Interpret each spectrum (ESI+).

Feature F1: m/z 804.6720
mz:184.039 int:100 "C11H6NO2+" / mz:186.028 int:7 / mz:478.420 int:6 / mz:503.486 int:6 / mz:519.358 int:7 / mz:566.514 int:5 "C35H68NO4+" / mz:591.460 int:16 "C36H63O6+" / mz:637.401 int:6 / mz:663.708 int:6 / mz:744.896 int:7 / mz:745.678 int:19 / mz:746.478 int:7 / mz:758.518 int:9 / mz:768.681 int:11 / mz:781.175 int:4 / mz:786.658 int:34 "C49H88NO6+ loss of H2O" / mz:787.519 int:15 / mz:789.409 int:5
ID: Tentative composition C49H90NO7+. Estimated probability 0.61. RT 85.2 min.

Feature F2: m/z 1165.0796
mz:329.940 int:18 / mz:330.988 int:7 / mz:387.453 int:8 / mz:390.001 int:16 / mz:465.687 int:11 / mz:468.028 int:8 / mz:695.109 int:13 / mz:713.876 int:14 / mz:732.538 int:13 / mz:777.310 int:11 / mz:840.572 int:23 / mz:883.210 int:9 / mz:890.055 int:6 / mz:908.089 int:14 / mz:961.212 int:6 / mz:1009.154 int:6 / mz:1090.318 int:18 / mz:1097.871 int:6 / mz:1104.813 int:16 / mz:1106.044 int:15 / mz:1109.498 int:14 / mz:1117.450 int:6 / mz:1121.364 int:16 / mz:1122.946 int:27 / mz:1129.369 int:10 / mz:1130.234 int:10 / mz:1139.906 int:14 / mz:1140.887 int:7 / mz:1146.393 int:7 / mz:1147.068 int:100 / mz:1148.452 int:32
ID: Tentative composition C76H142NO6+. This scan alone may not settle the call. RT 75.0 min.

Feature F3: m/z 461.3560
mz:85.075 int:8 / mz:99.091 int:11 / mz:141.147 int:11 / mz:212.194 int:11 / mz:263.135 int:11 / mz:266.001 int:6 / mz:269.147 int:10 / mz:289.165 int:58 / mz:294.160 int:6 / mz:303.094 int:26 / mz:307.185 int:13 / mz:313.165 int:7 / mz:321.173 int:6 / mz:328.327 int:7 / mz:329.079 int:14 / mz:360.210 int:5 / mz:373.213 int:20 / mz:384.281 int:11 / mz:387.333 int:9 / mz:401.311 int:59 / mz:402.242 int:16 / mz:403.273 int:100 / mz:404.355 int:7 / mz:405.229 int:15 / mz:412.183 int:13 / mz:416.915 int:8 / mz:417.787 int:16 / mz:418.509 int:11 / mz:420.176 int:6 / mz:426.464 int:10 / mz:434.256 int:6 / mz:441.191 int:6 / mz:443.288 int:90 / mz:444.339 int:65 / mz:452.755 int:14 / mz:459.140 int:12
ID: Low-mass fragments fit 99.091 C5H11N2+, 85.075 C4H9N2+. No confident formula. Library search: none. RT 81.4 min.

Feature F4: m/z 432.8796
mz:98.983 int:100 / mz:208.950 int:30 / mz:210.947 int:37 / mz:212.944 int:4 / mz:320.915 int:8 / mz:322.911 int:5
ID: Likely inorganic or metal-containing ion. Estimated probability 0.80. RT 80.1 min.

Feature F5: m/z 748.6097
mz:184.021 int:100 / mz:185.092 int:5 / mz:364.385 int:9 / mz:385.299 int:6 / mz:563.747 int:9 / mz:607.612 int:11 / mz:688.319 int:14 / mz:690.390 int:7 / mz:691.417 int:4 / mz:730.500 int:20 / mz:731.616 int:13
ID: Tentative composition C45H82NO7+. Some main peaks are unassigned, so the spectrum may be mixed. RT 84.6 min.

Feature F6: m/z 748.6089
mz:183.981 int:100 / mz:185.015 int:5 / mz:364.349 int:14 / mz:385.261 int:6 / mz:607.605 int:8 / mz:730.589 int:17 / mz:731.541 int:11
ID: Tentative composition C45H82NO7+. This scan alone may not settle the call. Some main peaks are unassigned, so the spectrum may be mixed. RT 76.3 min.

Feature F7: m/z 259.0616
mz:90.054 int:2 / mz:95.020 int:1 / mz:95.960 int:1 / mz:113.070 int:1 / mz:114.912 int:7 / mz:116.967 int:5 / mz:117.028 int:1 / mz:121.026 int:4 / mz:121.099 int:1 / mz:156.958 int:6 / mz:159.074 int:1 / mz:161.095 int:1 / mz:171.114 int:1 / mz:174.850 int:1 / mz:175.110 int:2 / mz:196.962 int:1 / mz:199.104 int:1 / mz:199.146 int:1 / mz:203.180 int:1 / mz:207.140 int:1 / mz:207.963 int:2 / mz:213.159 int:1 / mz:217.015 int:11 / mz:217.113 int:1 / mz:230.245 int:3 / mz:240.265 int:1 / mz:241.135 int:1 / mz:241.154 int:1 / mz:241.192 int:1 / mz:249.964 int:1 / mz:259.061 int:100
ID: Losses from the precursor: C3H6 to 217.015. No confident formula. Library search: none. RT 80.0 min.

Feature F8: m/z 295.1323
mz:123.031 int:4 / mz:137.110 int:9 / mz:159.061 int:5 / mz:167.123 int:4 / mz:177.069 int:6 "C14H9+" / mz:178.942 int:7 / mz:189.175 int:5 / mz:213.080 int:4 / mz:221.063 int:6 / mz:235.088 int:20 / mz:237.085 int:23 / mz:249.133 int:8 / mz:253.049 int:14 / mz:259.167 int:17 / mz:260.225 int:5 / mz:263.176 int:6 / mz:277.122 int:100 "C19H17O2+ loss of H2O" / mz:278.228 int:9
ID: Tentative composition C19H19O3+. Estimated probability 0.59. RT 85.0 min.

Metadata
Species: Homo sapiens
Mass spectrometer: LTQ Orbitrap Velos
Preparation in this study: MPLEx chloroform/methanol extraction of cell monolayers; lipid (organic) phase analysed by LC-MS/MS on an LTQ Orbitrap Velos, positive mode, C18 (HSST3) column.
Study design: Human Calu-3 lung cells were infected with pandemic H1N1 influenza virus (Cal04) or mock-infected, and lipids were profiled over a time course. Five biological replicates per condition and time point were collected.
Material: cultured lung cells, lipid extract
Time: 48 h
Strain: Calu-3
Treatment: pandemic H1N1 influenza virus (Cal04)
Method: lipidomics LC-MS/MS, positive mode, C18 column, LTQ Orbitrap Velos
Extract: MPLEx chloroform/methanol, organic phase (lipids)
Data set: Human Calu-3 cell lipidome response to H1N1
Tags: omics, lipidomics, H7N9
